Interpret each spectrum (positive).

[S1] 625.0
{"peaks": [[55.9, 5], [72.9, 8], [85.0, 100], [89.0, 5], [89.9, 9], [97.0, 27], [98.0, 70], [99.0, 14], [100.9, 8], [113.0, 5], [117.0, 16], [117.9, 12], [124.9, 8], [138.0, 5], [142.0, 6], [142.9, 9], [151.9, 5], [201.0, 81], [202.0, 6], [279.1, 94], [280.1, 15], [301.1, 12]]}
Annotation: Reads as inorganic or metal-containing ion. Estimated probability 0.80. Eluted at 0.3 min.

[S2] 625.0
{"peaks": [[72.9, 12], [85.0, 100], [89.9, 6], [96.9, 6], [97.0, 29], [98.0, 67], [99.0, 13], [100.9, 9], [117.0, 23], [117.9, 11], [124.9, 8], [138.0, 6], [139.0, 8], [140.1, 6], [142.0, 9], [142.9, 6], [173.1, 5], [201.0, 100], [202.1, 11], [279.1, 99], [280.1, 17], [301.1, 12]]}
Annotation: Reads as inorganic or metal-containing ion. Estimated probability 0.80. Eluted at 0.3 min.

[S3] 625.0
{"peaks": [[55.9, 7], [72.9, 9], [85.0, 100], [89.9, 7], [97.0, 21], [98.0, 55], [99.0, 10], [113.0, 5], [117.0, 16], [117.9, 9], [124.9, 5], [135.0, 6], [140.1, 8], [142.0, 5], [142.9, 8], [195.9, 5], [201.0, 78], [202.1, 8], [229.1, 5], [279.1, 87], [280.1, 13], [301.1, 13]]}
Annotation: Reads as inorganic or metal-containing ion. Estimated probability 0.80. Eluted at 0.3 min.

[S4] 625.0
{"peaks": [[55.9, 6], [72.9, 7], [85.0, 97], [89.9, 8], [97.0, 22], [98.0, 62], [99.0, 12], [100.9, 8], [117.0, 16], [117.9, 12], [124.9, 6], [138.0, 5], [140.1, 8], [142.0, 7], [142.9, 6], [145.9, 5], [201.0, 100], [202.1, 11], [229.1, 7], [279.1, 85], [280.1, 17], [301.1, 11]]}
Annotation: Reads as inorganic or metal-containing ion. Estimated probability 0.80. Eluted at 0.3 min.

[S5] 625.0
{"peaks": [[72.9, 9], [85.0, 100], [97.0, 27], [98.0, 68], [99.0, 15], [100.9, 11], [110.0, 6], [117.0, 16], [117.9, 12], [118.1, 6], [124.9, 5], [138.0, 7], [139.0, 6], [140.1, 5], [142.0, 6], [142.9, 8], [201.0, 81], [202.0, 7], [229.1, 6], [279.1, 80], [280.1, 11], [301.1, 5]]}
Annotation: Reads as inorganic or metal-containing ion. Estimated probability 0.80. Eluted at 0.3 min.

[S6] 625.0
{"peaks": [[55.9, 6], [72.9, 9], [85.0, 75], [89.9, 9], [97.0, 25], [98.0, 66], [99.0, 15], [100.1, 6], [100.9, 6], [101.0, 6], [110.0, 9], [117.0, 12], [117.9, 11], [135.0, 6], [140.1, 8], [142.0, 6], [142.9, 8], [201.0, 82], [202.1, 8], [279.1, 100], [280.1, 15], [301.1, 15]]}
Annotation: Reads as inorganic or metal-containing ion. Estimated probability 0.80. Eluted at 0.3 min.

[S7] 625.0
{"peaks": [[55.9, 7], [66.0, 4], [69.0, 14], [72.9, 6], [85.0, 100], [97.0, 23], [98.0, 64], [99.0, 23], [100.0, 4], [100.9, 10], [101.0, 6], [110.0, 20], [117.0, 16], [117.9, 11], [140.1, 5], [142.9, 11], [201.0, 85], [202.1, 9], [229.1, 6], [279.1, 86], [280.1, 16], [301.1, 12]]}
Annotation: Reads as inorganic or metal-containing ion. Estimated probability 0.80. Eluted at 0.3 min.

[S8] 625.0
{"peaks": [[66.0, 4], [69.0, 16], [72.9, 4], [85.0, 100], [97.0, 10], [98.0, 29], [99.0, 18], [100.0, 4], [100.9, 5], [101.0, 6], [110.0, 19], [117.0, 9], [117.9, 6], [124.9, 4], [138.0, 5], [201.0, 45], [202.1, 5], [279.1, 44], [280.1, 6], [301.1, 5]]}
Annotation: Reads as inorganic or metal-containing ion. A better scan would help confirm this. Estimated probability 0.78. Eluted at 0.4 min.

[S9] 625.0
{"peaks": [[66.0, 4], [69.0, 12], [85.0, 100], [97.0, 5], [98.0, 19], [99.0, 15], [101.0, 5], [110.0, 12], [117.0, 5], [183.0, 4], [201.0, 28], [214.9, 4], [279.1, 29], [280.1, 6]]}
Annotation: Reads as inorganic or metal-containing ion. A better scan would help confirm this. Estimated probability 0.78. Eluted at 0.4 min.

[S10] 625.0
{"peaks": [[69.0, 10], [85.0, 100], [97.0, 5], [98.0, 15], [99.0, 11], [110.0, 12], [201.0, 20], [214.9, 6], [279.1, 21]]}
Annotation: Reads as inorganic or metal-containing ion. A better scan would help confirm this. Estimated probability 0.78. Eluted at 0.4 min.

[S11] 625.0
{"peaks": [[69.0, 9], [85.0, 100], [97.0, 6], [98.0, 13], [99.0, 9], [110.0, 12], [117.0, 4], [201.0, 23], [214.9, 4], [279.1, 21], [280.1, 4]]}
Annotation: Reads as inorganic or metal-containing ion. A better scan would help confirm this. Estimated probability 0.78. Eluted at 0.4 min.

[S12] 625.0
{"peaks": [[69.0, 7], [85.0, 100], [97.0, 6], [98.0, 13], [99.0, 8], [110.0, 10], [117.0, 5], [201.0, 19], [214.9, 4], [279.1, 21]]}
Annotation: Reads as inorganic or metal-containing ion. A better scan would help confirm this. Estimated probability 0.78. Eluted at 0.4 min.

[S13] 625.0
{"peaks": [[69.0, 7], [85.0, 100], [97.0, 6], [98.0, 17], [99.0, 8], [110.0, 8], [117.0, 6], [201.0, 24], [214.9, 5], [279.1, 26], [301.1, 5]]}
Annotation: Reads as inorganic or metal-containing ion. A better scan would help confirm this. Estimated probability 0.78. Eluted at 0.4 min.

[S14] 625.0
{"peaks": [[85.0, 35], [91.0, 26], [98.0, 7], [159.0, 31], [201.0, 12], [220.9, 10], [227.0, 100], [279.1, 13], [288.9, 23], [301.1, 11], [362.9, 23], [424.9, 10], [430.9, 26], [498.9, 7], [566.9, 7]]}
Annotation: Reads as inorganic or metal-containing ion. Estimated probability 0.80. Eluted at 0.4 min.

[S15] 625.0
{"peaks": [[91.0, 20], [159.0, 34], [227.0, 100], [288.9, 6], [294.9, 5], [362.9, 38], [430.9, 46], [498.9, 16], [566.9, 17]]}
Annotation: Reads as inorganic or metal-containing ion. Estimated probability 0.80. Eluted at 0.4 min.

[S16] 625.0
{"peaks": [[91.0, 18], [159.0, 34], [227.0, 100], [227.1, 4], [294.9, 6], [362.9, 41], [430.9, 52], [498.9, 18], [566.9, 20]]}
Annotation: Reads as inorganic or metal-containing ion. Estimated probability 0.80. Eluted at 0.4 min.

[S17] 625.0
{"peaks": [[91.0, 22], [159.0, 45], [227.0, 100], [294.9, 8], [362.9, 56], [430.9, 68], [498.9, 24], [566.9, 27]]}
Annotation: Reads as inorganic or metal-containing ion. Estimated probability 0.80. Eluted at 0.4 min.

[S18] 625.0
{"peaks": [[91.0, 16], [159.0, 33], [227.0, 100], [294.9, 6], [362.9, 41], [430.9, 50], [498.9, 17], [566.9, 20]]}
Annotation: Reads as inorganic or metal-containing ion. Estimated probability 0.80. Eluted at 0.4 min.

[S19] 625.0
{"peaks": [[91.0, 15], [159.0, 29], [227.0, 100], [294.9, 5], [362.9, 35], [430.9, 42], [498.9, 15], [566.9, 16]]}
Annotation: Reads as inorganic or metal-containing ion. Estimated probability 0.80. Eluted at 0.4 min.

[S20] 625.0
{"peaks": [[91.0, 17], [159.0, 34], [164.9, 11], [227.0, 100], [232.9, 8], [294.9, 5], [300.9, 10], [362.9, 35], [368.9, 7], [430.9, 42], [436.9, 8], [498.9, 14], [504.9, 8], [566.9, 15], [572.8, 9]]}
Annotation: Reads as inorganic or metal-containing ion. Estimated probability 0.80. Eluted at 0.4 min.

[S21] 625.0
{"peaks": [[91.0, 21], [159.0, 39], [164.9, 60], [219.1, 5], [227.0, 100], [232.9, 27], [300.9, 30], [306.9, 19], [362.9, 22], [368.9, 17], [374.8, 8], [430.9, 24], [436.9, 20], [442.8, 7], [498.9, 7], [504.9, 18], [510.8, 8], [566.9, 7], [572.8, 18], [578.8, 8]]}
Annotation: Reads as inorganic or metal-containing ion. Estimated probability 0.80. Eluted at 0.4 min.

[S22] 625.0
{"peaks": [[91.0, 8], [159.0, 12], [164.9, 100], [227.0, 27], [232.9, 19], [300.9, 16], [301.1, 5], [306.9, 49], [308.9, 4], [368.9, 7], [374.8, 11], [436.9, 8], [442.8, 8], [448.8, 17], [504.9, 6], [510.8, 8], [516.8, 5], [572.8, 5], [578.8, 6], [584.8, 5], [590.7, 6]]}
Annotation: Reads as inorganic or metal-containing ion. Estimated probability 0.80. Eluted at 0.4 min.

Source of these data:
Run type: blank
Method: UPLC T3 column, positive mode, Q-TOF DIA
Data set: CoverCrop RootExudates LCMS/MS DIA
